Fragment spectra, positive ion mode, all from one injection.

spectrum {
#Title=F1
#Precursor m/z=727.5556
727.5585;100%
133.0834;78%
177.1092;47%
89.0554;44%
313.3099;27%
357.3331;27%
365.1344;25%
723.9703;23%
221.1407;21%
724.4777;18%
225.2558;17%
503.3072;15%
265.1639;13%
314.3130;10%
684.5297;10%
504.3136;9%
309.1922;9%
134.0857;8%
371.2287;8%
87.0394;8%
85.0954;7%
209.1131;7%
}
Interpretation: Best ion formula, uncertain: C38H79O12+. This scan alone may not settle the call. Some main peaks are unassigned, so the spectrum may be mixed. Retention 5.6 min.

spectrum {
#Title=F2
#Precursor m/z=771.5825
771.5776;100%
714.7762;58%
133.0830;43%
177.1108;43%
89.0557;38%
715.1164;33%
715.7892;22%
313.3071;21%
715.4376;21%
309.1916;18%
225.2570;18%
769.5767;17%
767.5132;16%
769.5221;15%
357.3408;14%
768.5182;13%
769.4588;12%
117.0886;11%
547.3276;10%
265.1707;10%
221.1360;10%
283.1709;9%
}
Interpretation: Likely formula C40H82O13 ([M+H]+, ion C40H83O13+). Some main peaks are unassigned, so the spectrum may be mixed. Retention 5.6 min.

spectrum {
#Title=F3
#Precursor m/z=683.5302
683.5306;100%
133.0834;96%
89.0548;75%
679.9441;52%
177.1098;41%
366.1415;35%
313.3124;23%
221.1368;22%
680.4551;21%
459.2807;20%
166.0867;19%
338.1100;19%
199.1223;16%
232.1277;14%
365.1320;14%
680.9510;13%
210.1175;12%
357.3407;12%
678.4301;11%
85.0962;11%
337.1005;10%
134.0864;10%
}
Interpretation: Best ion formula, uncertain: C36H75O11+. This scan alone may not settle the call. Retention 5.6 min.

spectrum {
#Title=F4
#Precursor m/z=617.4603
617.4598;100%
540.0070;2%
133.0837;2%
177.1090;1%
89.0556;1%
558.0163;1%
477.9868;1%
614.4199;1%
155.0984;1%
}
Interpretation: Ion formula C32H66NaO9+; adduct and structure open. This ion alone may not settle the call. Retention 5.6 min.

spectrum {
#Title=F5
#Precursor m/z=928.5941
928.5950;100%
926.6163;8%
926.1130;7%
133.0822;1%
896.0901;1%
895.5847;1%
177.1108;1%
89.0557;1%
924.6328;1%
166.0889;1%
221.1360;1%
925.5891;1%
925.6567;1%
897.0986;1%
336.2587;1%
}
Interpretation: Best ion formula, uncertain: C47H87NNaO15+. This ion alone may not settle the call. Retention 5.7 min.

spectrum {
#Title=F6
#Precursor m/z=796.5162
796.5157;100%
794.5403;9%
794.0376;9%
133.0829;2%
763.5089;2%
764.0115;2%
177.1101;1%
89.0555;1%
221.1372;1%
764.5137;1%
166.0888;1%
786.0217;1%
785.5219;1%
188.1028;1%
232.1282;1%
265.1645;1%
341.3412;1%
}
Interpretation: Best ion formula, uncertain: C45H76NNaO7P+. This ion alone may not settle the call. Retention 5.7 min.

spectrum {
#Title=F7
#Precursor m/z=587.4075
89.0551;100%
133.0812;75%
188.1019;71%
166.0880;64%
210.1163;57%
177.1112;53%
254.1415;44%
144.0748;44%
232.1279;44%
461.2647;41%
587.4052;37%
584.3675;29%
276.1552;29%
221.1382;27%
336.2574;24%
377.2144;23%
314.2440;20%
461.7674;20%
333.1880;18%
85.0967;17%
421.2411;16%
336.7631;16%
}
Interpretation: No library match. Formula: undetermined. Small ions: 144.0748 C5H10N3O2+. Retention 5.9 min.

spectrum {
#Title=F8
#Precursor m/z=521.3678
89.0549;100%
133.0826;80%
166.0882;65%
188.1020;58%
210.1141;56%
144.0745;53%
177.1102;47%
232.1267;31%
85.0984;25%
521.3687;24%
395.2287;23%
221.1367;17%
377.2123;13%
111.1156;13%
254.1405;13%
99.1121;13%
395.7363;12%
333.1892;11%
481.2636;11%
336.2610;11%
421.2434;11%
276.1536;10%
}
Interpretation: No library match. Formula: undetermined. Small ions: 144.0745 C5H10N3O2+, 111.1156 C8H15+. Retention 5.9 min.

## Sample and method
Sample origin: Homo sapiens
Instrument: maXis
Study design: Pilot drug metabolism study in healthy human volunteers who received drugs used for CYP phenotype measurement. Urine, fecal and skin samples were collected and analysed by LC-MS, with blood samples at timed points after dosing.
Material: skin
Clinical group: healthy
Title: DrugMetabolism
